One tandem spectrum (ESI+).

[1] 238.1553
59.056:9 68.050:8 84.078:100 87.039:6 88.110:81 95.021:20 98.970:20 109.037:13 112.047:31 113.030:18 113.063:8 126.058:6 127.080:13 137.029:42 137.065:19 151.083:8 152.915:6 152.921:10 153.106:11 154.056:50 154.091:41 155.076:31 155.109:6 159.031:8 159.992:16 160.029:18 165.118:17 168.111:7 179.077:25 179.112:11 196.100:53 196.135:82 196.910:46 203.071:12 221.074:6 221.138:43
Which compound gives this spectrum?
Tentative composition C12H20N3O2+. This ion alone may not settle the call. Elutes at 0.1 min.

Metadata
Sample origin: Homo sapiens
Clinical group: healthy control
Method: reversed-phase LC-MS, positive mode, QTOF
Treatment: peak exercise
Material: plasma
Study: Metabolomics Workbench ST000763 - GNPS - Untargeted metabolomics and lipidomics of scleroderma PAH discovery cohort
